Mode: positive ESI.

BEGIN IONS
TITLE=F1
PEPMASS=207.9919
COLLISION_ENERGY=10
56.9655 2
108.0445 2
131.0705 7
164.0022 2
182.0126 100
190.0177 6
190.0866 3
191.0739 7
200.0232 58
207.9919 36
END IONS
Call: Probably not a sample metabolite as such: calcium adduct ion, CaC7H6NO4+.

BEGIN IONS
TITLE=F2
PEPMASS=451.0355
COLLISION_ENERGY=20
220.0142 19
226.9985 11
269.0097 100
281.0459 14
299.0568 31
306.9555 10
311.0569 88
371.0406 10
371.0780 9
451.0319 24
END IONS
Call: Formula: undetermined. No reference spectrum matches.

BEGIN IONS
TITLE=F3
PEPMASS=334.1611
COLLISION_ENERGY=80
56.9649 16
70.0289 18 C3H4NO+
74.0238 68 C2H4NO2+
85.0286 31 C4H5O2+
86.0966 100 C5H12N+
112.0217 15
113.0295 28
116.9663 39
134.0601 21 C8H8NO+
158.0272 13
END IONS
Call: C13H24N3O7+; most likely C13H23N3O7 as [M+H]+. No structure assigned. A better scan would help confirm this.

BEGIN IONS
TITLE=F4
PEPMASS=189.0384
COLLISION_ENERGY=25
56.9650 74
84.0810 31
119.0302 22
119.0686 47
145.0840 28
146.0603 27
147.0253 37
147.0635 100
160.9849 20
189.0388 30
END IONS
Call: Formula: undetermined. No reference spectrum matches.

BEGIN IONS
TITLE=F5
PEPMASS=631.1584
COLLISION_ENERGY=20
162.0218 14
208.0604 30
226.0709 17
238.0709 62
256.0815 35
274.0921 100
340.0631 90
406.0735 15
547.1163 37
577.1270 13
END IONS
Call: Losses from the precursor: 3 H2O to 577.1270. Candidate ion formulas, none certain: C20H31N4O19+, score 0.20. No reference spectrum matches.

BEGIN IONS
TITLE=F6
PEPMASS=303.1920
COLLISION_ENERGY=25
60.0810 6 C3H10N+
85.0287 4
100.0760 100 C5H10NO+
127.0393 8 C6H7O3+ (loss of C8H20N2O2)
142.0866 5 C7H12NO2+ (loss of C7H15NO3)
144.1022 4 C7H14NO2+ (loss of C7H13NO3)
160.0971 7 C7H14NO3+ (loss of C7H13NO2)
202.1077 11 C9H16NO4+ (loss of C5H11NO)
244.1183 9 C11H18NO5+ (loss of C3H9N)
303.1921 58 C14H27N2O5+ (precursor)
END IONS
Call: C14H27N2O5+; most likely C14H26N2O5 as [M+H]+. No structure assigned.
Ranked candidates for C14H26N2O5 [M+H]+: CC(=O)NCCCCC(=O)OC(CC(=O)[O-])C[N+](C)(C)C (in silico) 19%; none of these 81%

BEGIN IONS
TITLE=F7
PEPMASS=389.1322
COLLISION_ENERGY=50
108.0445 5 C6H6NO+
113.0210 36 C3H6NaO3+
134.0602 5 C8H8NO+
173.0422 100 C5H10NaO5+
177.0548 5 C10H9O3+
208.0282 10
226.0010 15
226.9986 6
287.9851 7
298.1051 6 C15H17NNaO4+ (loss of C2H5NO3)
END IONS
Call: C17H22N2NaO7+; most likely C17H22N2O7 as [M+Na]+. No structure assigned. A better scan would help confirm this.
Ranked candidates for C17H22N2O7 [M+Na]+: O=C(O)C1Cc2c([nH]c3ccccc23)C(C(O)C(O)C(O)C(O)CO)N1 40%; Tryptophan 2-C-mannoside, NC(Cc1c(C2OC(CO)C(O)C(O)C2O)[nH]c2ccccc12)C(=O)O 12%; CCC(O)C(O)(O)C(O)(O)C1NC(C(=O)O)Cc2c1[nH]c1ccccc21 3%; none of these 45%

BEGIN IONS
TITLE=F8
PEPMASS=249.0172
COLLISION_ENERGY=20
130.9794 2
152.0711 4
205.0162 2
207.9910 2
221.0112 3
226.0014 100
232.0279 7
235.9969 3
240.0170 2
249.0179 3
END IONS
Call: Likely metal adduct ion.

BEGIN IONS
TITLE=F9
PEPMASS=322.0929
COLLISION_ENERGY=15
85.0285 2
113.0232 2
125.0236 5 C6H5O3+ (loss of C9H11NO4)
146.0604 100 C9H8NO+ (loss of C6H8O6)
159.0289 2
224.0233 2
242.0340 3
266.0341 2
269.0660 2
322.0927 77 C15H16NO7+ (precursor)
END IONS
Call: Tentatively 8-Hydroxyquinoline glucuronide, O=C(O)C1OC(Oc2cccc3cccnc23)C(O)C(O)C1O or a related isomer (C15H15NO7, [M+H]+).
Ranked candidates for C15H15NO7 [M+H]+: 8-Hydroxyquinoline glucuronide, O=C(O)C1OC(Oc2cccc3cccnc23)C(O)C(O)C1O 63%; none of these 37%

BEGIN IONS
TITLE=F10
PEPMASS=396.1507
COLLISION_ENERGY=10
144.0659 4 C6H10NO3+
202.1076 5 C9H16NO4+ (loss of C6H10O7)
220.1182 5 C9H18NO5+ (loss of C6H8O6)
231.0505 4 C9H11O7+ (loss of C6H15NO4)
266.0873 3 C9H16NO8+ (loss of C6H10O3)
287.9857 2
316.0493 3
360.1292 2 C15H22NO9+ (loss of 2 H2O)
378.1400 41 C15H24NO10+ (loss of H2O)
396.1510 100 C15H26NO11+ (precursor)
END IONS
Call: Best ion formula, uncertain: C15H26NO11+.

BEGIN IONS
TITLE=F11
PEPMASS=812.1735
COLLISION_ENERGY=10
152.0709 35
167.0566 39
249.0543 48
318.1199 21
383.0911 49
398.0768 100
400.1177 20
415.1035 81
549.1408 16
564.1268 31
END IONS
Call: C28H34N11O14S2+; most likely C14H15N5O7S as [2M+NH4]+. No structure assigned. Another ion of the same compound would help confirm this.

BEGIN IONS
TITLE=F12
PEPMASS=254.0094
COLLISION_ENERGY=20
154.0864 1
174.0527 100 C8H9NNaO2+ (loss of SO3)
182.0127 5 C4H8NO5S+ (loss of C4HNa)
192.0633 1
195.1130 8
200.0232 4
226.0024 10
236.0916 2
244.0131 6
254.0097 14 C8H9NNaO5S+ (precursor)
END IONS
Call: Likely Paracetamol sulfate, CC(=O)Nc1ccc(OS(=O)(=O)O)cc1 (C8H9NO5S, [M+Na]+).
Ranked candidates for C8H9NO5S [M+Na]+: Paracetamol sulfate, CC(=O)Nc1ccc(OS(=O)(=O)O)cc1 74%; Captan SO3, O=C1N=C(OS(=O)(=O)O)C2CC=CCC12 4%; none of these 22%

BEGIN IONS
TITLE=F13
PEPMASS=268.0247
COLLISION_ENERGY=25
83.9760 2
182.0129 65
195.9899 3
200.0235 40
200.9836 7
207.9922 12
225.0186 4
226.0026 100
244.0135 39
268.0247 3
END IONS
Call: Likely metal adduct ion.

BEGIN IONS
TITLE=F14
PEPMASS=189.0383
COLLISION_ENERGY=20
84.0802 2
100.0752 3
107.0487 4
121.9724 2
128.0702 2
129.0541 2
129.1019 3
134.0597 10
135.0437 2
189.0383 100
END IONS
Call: Formula: undetermined. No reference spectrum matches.

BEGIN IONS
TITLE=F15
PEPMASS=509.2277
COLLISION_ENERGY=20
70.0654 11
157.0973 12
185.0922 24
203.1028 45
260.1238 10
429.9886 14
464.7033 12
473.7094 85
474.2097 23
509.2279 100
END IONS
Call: Small ions: 157.0973 C7H13N2O2+, 70.0654 C4H8N+. Formula: undetermined. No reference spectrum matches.

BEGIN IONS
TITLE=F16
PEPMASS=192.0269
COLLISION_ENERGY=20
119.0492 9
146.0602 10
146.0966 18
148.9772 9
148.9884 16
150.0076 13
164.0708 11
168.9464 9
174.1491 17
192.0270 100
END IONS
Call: Formula: undetermined. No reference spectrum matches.

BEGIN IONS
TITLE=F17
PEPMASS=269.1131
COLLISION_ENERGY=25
142.0861 5 C7H12NO2+ (loss of C5H5NO3)
183.1126 5 C9H15N2O2+ (loss of C3H2O3)
197.0919 13 C9H13N2O3+ (loss of C3H4O2)
211.1077 100 C10H15N2O3+ (loss of C2H2O2)
212.1113 7
223.0138 5
225.0319 5
241.0246 13
251.0087 7
269.1132 58 C12H17N2O5+ (precursor)
END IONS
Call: C12H17N2O5+; most likely C12H16N2O5 as [M+H]+. No structure assigned.

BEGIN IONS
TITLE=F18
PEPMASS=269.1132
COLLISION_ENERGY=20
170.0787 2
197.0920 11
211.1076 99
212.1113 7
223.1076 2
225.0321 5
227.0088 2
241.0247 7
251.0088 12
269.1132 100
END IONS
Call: Candidate ion formulas, none certain: C12H17N2O5+, score 0.90. If right, neutral C12H16N2O5, [M+H]+. If C12H17N2O5+: fragments: 211.1076 C10H15N2O3+, 197.0920 C9H13N2O3+. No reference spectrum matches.

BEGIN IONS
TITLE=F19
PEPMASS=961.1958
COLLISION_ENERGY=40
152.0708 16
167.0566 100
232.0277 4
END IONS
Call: Likely siloxane background ion.

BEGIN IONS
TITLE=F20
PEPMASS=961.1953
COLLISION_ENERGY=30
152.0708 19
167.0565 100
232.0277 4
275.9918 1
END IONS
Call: Likely siloxane background ion.

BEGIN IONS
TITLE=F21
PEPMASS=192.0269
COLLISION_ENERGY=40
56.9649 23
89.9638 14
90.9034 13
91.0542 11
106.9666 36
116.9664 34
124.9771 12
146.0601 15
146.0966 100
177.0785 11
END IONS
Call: Formula: undetermined. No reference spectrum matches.

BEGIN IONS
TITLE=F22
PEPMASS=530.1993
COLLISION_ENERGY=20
153.0407 2 C5H5N4O2+
178.2253 1
189.0867 6 C7H13N2O4+
246.1527 1
360.9842 1
396.1415 29
410.1574 12
512.1872 1
513.1735 2 C23H25N6O8+ (loss of NH3)
530.1996 100 C23H28N7O8+ (precursor)
END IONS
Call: [M+H]+ of C23H27N7O8; best candidate, uncertain: Cc1cc2nc3c(=O)[nH]c(=O)nc-3n(CC(O)C(O)C(O)CO)c2cc1Cc1nc(CC(N)C(=O)O)c[nH]1.
Ranked candidates for C23H27N7O8 [M+H]+: Cc1cc2nc3c(=O)[nH]c(=O)nc-3n(CC(O)C(O)C(O)CO)c2cc1Cc1nc(CC(N)C(=O)O)c[nH]1 60%; none of these 40%

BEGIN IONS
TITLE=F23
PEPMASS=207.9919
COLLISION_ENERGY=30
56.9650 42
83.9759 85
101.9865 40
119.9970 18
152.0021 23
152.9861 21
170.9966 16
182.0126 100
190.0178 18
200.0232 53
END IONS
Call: Probably not a sample metabolite as such: calcium adduct ion, CaC7H6NO4+.

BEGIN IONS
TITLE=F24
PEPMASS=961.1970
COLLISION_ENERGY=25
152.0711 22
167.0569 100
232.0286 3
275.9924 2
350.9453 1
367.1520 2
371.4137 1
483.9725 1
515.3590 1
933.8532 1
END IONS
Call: Likely siloxane background ion.

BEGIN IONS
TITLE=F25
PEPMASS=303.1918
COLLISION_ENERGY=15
60.0810 1 C3H10N+
100.0760 9 C5H10NO+
127.0393 4 C6H7O3+ (loss of C8H20N2O2)
142.0865 1 C7H12NO2+ (loss of C7H15NO3)
160.0972 3 C7H14NO3+ (loss of C7H13NO2)
202.1077 1 C9H16NO4+ (loss of C5H11NO)
244.1184 5 C11H18NO5+ (loss of C3H9N)
285.9467 1
303.1919 100 C14H27N2O5+ (precursor)
END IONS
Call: C14H27N2O5+; most likely C14H26N2O5 as [M+H]+. No structure assigned.
Ranked candidates for C14H26N2O5 [M+H]+: CC(=O)NCCCCC(=O)OC(CC(=O)[O-])C[N+](C)(C)C (in silico) 19%; none of these 81%

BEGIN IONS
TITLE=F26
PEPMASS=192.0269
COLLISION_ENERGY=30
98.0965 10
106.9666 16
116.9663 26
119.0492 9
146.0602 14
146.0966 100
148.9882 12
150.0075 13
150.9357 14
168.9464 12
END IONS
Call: Formula: undetermined. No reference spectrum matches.

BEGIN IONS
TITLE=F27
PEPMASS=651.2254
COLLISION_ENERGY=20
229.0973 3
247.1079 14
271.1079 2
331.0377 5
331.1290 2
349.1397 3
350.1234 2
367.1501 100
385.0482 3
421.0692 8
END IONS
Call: Candidate ion formulas, none certain: C34H36N4NaO6S+, score 0.11. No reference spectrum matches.

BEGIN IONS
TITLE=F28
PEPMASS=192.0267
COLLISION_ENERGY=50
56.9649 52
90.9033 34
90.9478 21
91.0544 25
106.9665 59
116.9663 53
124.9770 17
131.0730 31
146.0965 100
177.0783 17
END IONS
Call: Formula: undetermined. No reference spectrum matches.

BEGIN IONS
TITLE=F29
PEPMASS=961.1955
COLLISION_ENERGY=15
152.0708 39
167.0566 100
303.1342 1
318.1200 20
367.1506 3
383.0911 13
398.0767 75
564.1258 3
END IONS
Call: Likely siloxane background ion.

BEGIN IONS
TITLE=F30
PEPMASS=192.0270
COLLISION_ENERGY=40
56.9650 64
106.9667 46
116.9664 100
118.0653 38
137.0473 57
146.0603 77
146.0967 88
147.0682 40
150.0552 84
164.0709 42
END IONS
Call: Formula: undetermined. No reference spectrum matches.

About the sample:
Source given for the study: Homo sapiens
Project: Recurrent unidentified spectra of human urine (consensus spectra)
